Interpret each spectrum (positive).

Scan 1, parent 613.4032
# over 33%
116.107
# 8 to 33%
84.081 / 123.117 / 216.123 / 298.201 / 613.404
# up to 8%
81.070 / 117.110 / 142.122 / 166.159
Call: Best ion formula, uncertain: C32H57N2O9+. Confidence 0.78. tR 188 s.
Fragment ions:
- 81.070 C6H9+
- 84.081 C5H10N+
- 116.107 C6H14NO+
- 123.117 C9H15+
- 142.122 C8H16NO+
- 216.123 C10H18NO4+
- 298.201 C16H28NO4+
- 613.404 C32H57N2O9+ (precursor)

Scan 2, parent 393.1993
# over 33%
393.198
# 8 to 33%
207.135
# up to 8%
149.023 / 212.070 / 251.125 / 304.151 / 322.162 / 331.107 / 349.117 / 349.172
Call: Best ion formula, uncertain: C18H30N2NaO6+. Confidence 0.82. tR 189 s.
Fragment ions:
- 149.023 C8H5O3+
- 207.135 C11H20NaO2+
- 212.070 C13H10NO2+
- 251.125 C12H20NaO4+
- 304.151 C15H23NNaO4+ (loss of C3H7NO2)
- 322.162 C15H25NNaO5+ (loss of C3H5NO)
- 349.172 C16H26N2NaO5+ (loss of C2H4O)
- 393.198 C18H30N2NaO6+ (precursor)

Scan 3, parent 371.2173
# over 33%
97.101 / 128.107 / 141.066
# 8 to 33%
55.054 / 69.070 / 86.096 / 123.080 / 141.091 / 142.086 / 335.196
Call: Losses from the precursor: 2 H2O to 335.196. Ranked ion formulas (unconfirmed): C18H31N2O6+ (100% of fragment height). Top candidate: [M+H]+ of C18H30N2O6. Under C18H31N2O6+: main product ions: 335.196 C18H27N2O4+, 142.086 C7H12NO2+, 141.091 C8H13O2+, 141.066 C6H9N2O2+, 128.107 C7H14NO+, 123.080 C8H11O+, 97.101 C7H13+, 86.096 C5H12N+, 69.070 C5H9+, 55.054 C4H7+. tR 189 s.

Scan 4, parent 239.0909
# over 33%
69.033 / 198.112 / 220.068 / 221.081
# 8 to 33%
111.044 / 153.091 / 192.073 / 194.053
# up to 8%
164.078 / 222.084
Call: Ion C12H15O5+, likely [M+H]+ of C12H14O5; structure open. Confidence 0.95. tR 191 s.
Candidates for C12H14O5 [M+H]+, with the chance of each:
- Radicinol, CC=Cc1cc2c(c(=O)o1)C(O)C(O)C(C)O2 0.20
- CC=Cc1cc2c(c(=O)o1)C(O)C(C(C)O)O2 0.13
- none of these 0.67
Fragment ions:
- 69.033 C4H5O+
- 111.044 C6H7O2+
- 153.091 C9H13O2+ (loss of C3H2O3)
- 221.081 C12H13O4+ (loss of H2O)

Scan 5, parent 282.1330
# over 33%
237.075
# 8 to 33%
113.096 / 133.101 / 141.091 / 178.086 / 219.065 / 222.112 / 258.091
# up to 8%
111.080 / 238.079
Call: Ion C14H20NO5+, likely [M+NH4]+ of C14H16O5; structure open. Confidence 0.88. tR 191 s.
Fragment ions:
- 111.080 C7H11O+
- 113.096 C7H13O+
- 133.101 C10H13+
- 141.091 C8H13O2+
- 178.086 C10H12NO2+
- 219.065 C12H11O4+ (loss of C2H9NO)
- 222.112 C12H16NO3+ (loss of C2H4O2)
- 237.075 C12H13O5+ (loss of C2H7N)

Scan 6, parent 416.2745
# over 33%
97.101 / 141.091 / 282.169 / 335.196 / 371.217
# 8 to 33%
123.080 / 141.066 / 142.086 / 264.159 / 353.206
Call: Losses from the precursor: C2H7N to 371.217. Ranked ion formulas (unconfirmed): C20H38N3O6+ (95% of fragment height). Top candidate: [M+H]+ of C20H37N3O6. Under C20H38N3O6+: assigned ions: 371.217 C18H31N2O6+, 353.206 C18H29N2O5+, 335.196 C18H27N2O4+, 282.169 C15H24NO4+, 142.086 C7H12NO2+, 141.091 C8H13O2+, 141.066 C6H9N2O2+, 123.080 C8H11O+, 97.101 C7H13+. tR 191 s.

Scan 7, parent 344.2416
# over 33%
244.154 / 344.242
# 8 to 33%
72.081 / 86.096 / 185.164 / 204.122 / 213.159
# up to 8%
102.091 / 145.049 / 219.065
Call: Ion C18H34NO5+, likely [M+H]+ of C18H33NO5; structure open. This scan alone may not settle the call. Confidence 0.83. tR 192 s.
Fragment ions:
- 72.081 C4H10N+
- 86.096 C5H12N+
- 102.091 C5H12NO+
- 145.049 C6H9O4+
- 204.122 C9H18NO4+
- 244.154 C12H22NO4+
- 344.242 C18H34NO5+ (precursor)

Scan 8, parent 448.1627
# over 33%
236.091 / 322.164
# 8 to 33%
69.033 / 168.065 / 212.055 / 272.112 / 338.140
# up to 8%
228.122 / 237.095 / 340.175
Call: Low-mass fragments fit 168.065 C8H10NO3+, 69.033 C4H5O+. Ranked ion formulas (unconfirmed): C21H27N3O6P+ (100% of fragment height). tR 193 s.

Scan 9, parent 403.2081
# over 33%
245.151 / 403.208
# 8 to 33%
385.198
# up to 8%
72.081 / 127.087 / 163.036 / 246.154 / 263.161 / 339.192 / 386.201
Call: Ion C21H32NaO6+, likely [M+Na]+ of C21H32O6; structure open. Confidence 0.74. tR 193 s.
Fragment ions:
- 163.036 C7H8NaO3+
- 245.151 C14H22NaO2+
- 263.161 C14H24NaO3+
- 385.198 C21H30NaO5+ (loss of H2O)
- 403.208 C21H32NaO6+ (precursor)

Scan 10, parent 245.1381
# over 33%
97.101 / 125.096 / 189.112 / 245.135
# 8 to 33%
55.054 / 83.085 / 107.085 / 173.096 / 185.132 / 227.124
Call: Losses from the precursor: C6H10O5 to 83.085. Low-mass fragments fit 125.096 C8H13O+, 107.085 C8H11+, 97.101 C7H13+, 83.085 C6H11+, 55.054 C4H7+. tR 195 s.

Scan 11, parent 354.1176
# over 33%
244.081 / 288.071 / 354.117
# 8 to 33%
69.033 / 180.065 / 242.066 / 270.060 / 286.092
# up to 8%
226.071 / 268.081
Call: Ion C16H20NO8+, likely [M+H]+ of C16H19NO8; structure open. Confidence 0.78. tR 196 s.
Fragment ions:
- 69.033 C4H5O+
- 180.065 C9H10NO3+
- 226.071 C10H12NO5+
- 242.066 C10H12NO6+
- 244.081 C10H14NO6+
- 268.081 C12H14NO6+ (loss of C4H6O2)
- 270.060 C11H12NO7+ (loss of C5H8O)
- 286.092 C12H16NO7+ (loss of C4H4O)
- 288.071 C11H14NO8+ (loss of C5H6)
- 354.117 C16H20NO8+ (precursor)

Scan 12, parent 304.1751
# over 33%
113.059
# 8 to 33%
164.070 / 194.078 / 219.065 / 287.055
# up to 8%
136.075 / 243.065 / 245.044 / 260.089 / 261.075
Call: Tentatively C=C(C)C(=O)OCCOCCOCCOC(=O)C(=C)C (C14H22O6, [M+NH4]+). Confidence 0.60. tR 196 s.
Candidates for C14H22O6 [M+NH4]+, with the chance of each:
- C=C(C)C(=O)OCCOCCOCCOC(=O)C(=C)C 0.60
- none of these 0.40
Fragment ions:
- 113.059 C6H9O2+
- 164.070 C9H10NO2+

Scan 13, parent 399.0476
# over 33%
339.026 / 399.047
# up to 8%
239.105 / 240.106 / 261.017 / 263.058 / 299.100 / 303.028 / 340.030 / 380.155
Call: Ion C15H18Cl2N2NaO5+, likely [M+Na]+ of C15H18Cl2N2O5; structure open. Another ion of the same compound would help confirm this. Confidence 0.71. tR 197 s.
Fragment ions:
- 303.028 C12H13Cl2N2O3+ (loss of C3H5NaO2)
- 339.026 C13H14Cl2N2NaO3+ (loss of C2H4O2)
- 399.047 C15H18Cl2N2NaO5+ (precursor)

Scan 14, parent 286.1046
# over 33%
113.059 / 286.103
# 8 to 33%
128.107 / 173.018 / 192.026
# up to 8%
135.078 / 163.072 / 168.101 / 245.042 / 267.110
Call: Best ion formula, uncertain: C14H17NNaO4+. Confidence 0.85. tR 198 s.
Fragment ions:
- 113.059 C6H9O2+
- 128.107 C7H14NO+
- 135.078 C7H12NaO+
- 163.072 C8H12NaO2+
- 168.101 C9H14NO2+
- 192.026 C7H7NNaO4+ (loss of C7H10)
- 286.103 C14H17NNaO4+ (precursor)

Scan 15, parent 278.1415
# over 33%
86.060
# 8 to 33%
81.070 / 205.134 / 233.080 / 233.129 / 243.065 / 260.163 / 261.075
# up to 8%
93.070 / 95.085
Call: Low-mass fragments fit 95.085 C7H11+, 93.070 C7H9+, 86.060 C4H8NO+, 81.070 C6H9+. Ranked ion formulas (unconfirmed): C12H24NO4S+ (57% of fragment height). tR 198 s.

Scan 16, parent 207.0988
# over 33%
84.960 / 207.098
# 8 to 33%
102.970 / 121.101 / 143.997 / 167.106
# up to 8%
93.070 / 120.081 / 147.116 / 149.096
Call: Low-mass fragments fit 93.070 C7H9+. tR 198 s.

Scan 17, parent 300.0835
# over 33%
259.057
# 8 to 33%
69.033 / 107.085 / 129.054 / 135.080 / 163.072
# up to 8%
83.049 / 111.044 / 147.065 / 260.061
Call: Best ion formula, uncertain: C14H15NNaO5+. Another ion of the same compound would help confirm this. Confidence 0.78. tR 199 s.
Fragment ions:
- 69.033 C4H5O+
- 83.049 C5H7O+
- 107.085 C8H11+
- 111.044 C6H7O2+
- 129.054 C6H9O3+
- 135.080 C9H11O+
- 147.065 C6H11O4+
- 163.072 C8H12NaO2+
- 259.057 C12H12NaO5+ (loss of C2H3N)

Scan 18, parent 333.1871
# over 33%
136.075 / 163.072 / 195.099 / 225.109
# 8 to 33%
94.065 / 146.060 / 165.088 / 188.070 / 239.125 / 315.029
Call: Tentatively COCNc1nc(N(CO)COC)nc(N(COC)COC)n1 or a related isomer (C12H24N6O5, [M+H]+). This scan alone may not settle the call. Confidence 0.50. tR 200 s.
Fragment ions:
- 94.065 C6H8N+
- 136.075 C8H10NO+
- 146.060 C9H8NO+
- 163.072 C6H7N6+
- 165.088 C6H9N6+
- 239.125 C9H15N6O2+ (loss of C3H10O3)

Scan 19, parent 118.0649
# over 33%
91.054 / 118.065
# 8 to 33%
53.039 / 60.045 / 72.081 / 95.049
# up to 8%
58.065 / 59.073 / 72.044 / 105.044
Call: Best ion formula, uncertain: C8H8N+. tR 200 s.

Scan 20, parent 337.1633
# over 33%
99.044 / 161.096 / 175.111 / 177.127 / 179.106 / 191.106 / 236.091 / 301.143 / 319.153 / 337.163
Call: Losses from the precursor: H2O to 319.153, 2 H2O to 301.143, C6H10O4 to 191.106, C6H10O5 to 175.111. Low-mass fragments fit 99.044 C5H7O2+. tR 200 s.

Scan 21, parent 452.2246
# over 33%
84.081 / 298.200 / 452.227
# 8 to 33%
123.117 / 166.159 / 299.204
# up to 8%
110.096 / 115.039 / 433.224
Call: Tentatively COC(=O)CCC(=O)OCCN1C(C)(C)CC(OC(=O)CCC(=O)OC)CC1(C)C (C21H35NO8, [M+Na]+). Confidence 0.52. tR 201 s.
Candidates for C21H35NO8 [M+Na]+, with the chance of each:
- COC(=O)CCC(=O)OCCN1C(C)(C)CC(OC(=O)CCC(=O)OC)CC1(C)C 0.52
- none of these 0.48
Fragment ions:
- 84.081 C5H10N+
- 110.096 C7H12N+
- 123.117 C9H15+
- 166.159 C11H20N+
- 298.200 C16H28NO4+
- 452.227 C21H35NNaO8+ (precursor)

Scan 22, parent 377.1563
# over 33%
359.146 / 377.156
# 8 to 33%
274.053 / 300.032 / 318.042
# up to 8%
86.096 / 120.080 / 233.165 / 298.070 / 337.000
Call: Losses from the precursor: H2O to 359.146. Low-mass fragments fit 120.080 C8H10N+, 86.096 C5H12N+. tR 202 s.

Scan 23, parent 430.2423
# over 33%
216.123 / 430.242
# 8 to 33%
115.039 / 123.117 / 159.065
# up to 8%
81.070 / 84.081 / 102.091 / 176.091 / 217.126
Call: [M+H]+ of C21H35NO8, probably COC(=O)CCC(=O)OCCN1C(C)(C)CC(OC(=O)CCC(=O)OC)CC1(C)C. Confidence 0.78. tR 202 s.
Candidates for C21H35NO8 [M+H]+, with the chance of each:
- COC(=O)CCC(=O)OCCN1C(C)(C)CC(OC(=O)CCC(=O)OC)CC1(C)C 0.78
- none of these 0.22
Fragment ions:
- 81.070 C6H9+
- 84.081 C5H10N+ tetrahydropyridinium (piperidine type)
- 102.091 C5H12NO+
- 115.039 C5H7O3+ from *C(=O)CCC(=O)OC
- 123.117 C9H15+
- 159.065 C7H11O4+ from *CCOC(=O)CCC(=O)OC
- 176.091 C7H14NO4+
- 216.123 C10H18NO4+
- 430.242 C21H36NO8+ (precursor)

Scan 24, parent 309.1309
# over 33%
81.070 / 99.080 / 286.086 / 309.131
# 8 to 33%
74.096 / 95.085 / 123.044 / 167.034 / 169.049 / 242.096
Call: Best ion formula, uncertain: C14H22NaO6+. This scan alone may not settle the call. Confidence 0.59. tR 202 s.
Fragment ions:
- 81.070 C6H9+
- 95.085 C7H11+
- 99.080 C6H11O+
- 123.044 C7H7O2+
- 167.034 C8H7O4+
- 169.049 C8H9O4+
- 309.131 C14H22NaO6+ (precursor)

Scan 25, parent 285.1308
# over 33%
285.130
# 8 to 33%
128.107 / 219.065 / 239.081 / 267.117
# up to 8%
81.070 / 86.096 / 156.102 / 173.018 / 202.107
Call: Low-mass fragments fit 156.102 C8H14NO2+, 128.107 C7H14NO+, 86.096 C5H12N+, 81.070 C6H9+. tR 203 s.

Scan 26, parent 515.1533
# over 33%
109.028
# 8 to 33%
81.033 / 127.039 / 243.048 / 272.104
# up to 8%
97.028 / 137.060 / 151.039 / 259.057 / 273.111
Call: Low-mass fragments fit 137.060 C8H9O2+, 127.039 C6H7O3+, 109.028 C6H5O2+, 97.028 C5H5O2+, 81.033 C5H5O+. tR 203 s.

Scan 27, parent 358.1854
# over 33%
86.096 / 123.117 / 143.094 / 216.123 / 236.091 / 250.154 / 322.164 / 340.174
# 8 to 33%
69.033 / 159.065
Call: Best ion formula, uncertain: C17H28NO7+. Confidence 0.79. tR 203 s.
Fragment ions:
- 69.033 C4H5O+
- 86.096 C5H12N+
- 123.117 C9H15+
- 159.065 C7H11O4+
- 216.123 C10H18NO4+
- 322.164 C17H24NO5+ (loss of 2 H2O)
- 340.174 C17H26NO6+ (loss of H2O)

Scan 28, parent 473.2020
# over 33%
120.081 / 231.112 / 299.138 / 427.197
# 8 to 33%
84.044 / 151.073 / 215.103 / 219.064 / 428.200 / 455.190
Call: Ion C23H29N4O7+, likely [M+H]+ of C23H28N4O7; structure open. Confidence 0.75. tR 203 s.
Fragment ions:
- 84.044 C4H6NO+
- 120.081 C8H10N+
- 215.103 C9H15N2O4+
- 219.064 C12H11O4+
- 231.112 C13H15N2O2+
- 299.138 C17H19N2O3+
- 427.197 C22H27N4O5+ (loss of CH2O2)

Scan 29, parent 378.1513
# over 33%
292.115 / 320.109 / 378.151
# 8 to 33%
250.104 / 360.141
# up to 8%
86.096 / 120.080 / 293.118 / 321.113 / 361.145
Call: Ion C17H25NNaO7+, likely [M+Na]+ of C17H25NO7; structure open. Confidence 0.85. tR 205 s.
Fragment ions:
- 86.096 C5H12N+
- 120.080 C8H10N+
- 250.104 C11H17NNaO4+
- 292.115 C13H19NNaO5+ (loss of C4H6O2)
- 320.109 C14H19NNaO6+ (loss of C3H6O)
- 360.141 C17H23NNaO6+ (loss of H2O)
- 378.151 C17H25NNaO7+ (precursor)

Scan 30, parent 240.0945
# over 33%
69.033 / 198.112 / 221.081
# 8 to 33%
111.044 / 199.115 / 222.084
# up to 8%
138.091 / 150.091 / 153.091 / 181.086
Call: Ion C12H15O5+, likely [M+H]+ of C12H14O5; structure open. What was isolated is the M+1 isotope of that ion. Confidence 0.91. tR 205 s.

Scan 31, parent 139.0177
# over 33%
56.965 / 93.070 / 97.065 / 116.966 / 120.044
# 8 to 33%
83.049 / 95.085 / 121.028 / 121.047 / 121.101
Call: No annotation. tR 205 s.

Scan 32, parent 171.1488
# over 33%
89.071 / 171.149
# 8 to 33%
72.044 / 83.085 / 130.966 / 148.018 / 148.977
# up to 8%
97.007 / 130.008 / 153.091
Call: Tentatively 3-Cyclohexyl-1,1-dimethylurea, CN(C)C(=O)NC1CCCCC1 or a related isomer (C9H18N2O, [M+H]+). Confidence 0.56. tR 205 s.
Candidates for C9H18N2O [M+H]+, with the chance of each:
- 3-Cyclohexyl-1,1-dimethylurea, CN(C)C(=O)NC1CCCCC1 0.48
- none of these 0.52
Fragment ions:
- 72.044 C3H6NO+ (loss of C6H13N)
- 83.085 C6H11+ (loss of C3H8N2O)
- 89.071 C3H9N2O+ (loss of C6H10)
- 171.149 C9H19N2O+ (precursor)

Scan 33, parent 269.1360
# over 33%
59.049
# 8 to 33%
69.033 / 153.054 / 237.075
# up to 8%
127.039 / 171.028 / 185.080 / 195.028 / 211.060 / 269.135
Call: Ion C12H22NaO5+, likely [M+Na]+ of C12H22O5; structure open. Another ion of the same compound would help confirm this. Confidence 0.72. tR 206 s.
Fragment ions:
- 59.049 C3H7O+
- 69.033 C4H5O+
- 185.080 C9H13O4+ (loss of C3H9NaO)
- 269.135 C12H22NaO5+ (precursor)

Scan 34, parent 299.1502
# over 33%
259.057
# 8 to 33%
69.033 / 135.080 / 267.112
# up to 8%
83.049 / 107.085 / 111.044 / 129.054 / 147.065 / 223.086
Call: Low-mass fragments fit 135.080 C9H11O+, 129.054 C6H9O3+, 107.085 C8H11+, 69.033 C4H5O+. tR 207 s.

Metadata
Species: Alternaria
Acquired on: Q Exactive
Preparation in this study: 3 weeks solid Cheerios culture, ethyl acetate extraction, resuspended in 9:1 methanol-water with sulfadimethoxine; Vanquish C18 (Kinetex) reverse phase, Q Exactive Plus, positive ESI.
Material: fungal culture extract
Time: 3 weeks
Extract: ethyl acetate
Method: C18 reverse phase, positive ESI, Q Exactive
Project: Chemical and Genetic Fungal Diversity
Keywords: LCMS, ALTERNARIA
